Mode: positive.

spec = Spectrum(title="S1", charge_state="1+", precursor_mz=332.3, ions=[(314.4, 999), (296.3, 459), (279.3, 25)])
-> Best ion formula, uncertain: C19H42NO3+. This scan alone may not settle the call. It comes off at 2216 s. Collision energy 35.

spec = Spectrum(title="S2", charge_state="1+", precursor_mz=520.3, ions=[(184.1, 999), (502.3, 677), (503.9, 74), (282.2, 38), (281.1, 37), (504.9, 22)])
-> Best ion formula, uncertain: C26H51NO7P+. This scan alone may not settle the call. It comes off at 2364 s. Collision energy 35.

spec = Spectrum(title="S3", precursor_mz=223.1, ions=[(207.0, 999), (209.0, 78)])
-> Likely siloxane background ion. This scan alone may not settle the call. (p = 0.93). It comes off at 1741 s. Collision energy 35.

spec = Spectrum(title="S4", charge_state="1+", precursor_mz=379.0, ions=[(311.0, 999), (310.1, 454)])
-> Likely inorganic or metal-containing ion. This scan alone may not settle the call. (p = 0.78). It comes off at 2392 s. Collision energy 35.

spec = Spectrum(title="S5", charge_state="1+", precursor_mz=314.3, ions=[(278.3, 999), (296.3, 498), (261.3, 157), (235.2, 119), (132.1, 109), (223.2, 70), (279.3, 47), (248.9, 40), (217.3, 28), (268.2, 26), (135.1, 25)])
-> Best ion formula, uncertain: C18H36NO3+. This scan alone may not settle the call. It comes off at 1989 s. Collision energy 35.

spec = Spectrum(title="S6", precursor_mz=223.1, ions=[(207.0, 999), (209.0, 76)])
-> Likely siloxane background ion. This scan alone may not settle the call. (p = 0.93). It comes off at 1737 s. Collision energy 35.

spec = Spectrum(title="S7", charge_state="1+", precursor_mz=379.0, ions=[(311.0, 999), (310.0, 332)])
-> Likely inorganic or metal-containing ion. This scan alone may not settle the call. (p = 0.78). It comes off at 2396 s. Collision energy 35.

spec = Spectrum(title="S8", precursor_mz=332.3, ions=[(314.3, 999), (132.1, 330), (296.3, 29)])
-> Best ion formula, uncertain: C18H38NO4+. This scan alone may not settle the call. It comes off at 1844 s. Collision energy 35.

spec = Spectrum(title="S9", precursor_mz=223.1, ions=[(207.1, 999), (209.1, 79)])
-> Likely siloxane background ion. This scan alone may not settle the call. (p = 0.93). It comes off at 1742 s. Collision energy 35.

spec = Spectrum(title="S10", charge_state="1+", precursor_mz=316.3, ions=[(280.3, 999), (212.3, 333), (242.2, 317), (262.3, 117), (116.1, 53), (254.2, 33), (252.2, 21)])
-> Best ion formula, uncertain: C18H38NO3+. This scan alone may not settle the call. It comes off at 2023 s. Collision energy 35.

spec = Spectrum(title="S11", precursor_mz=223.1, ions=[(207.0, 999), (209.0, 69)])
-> Likely siloxane background ion. This scan alone may not settle the call. (p = 0.93). It comes off at 1744 s. Collision energy 35.

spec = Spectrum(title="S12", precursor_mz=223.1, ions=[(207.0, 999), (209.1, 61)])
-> Likely siloxane background ion. This scan alone may not settle the call. (p = 0.93). It comes off at 1736 s. Collision energy 35.

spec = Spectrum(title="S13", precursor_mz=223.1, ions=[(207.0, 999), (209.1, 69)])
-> Likely siloxane background ion. This scan alone may not settle the call. (p = 0.93). It comes off at 1746 s. Collision energy 35.

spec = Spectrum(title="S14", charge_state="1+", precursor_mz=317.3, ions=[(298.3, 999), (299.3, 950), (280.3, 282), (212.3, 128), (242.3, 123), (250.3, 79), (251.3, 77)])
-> Best ion formula, uncertain: C18H38NO3+. What was isolated is the M+1 isotope of that ion. It comes off at 2023 s. Collision energy 35.

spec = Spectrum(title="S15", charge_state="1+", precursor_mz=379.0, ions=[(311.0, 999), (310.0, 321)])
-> Likely inorganic or metal-containing ion. This scan alone may not settle the call. (p = 0.78). It comes off at 2393 s. Collision energy 35.

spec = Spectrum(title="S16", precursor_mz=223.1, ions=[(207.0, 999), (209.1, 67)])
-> Likely siloxane background ion. This scan alone may not settle the call. (p = 0.93). It comes off at 1739 s. Collision energy 35.

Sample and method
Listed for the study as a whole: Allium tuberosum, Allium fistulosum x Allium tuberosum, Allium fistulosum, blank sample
Acquired on: LTQ-FT (Thermo Fisher Scientific)
Sample metadata: organism: Allium fistulosum; cultivar: Nissatonegi; tissue: leaf
Title: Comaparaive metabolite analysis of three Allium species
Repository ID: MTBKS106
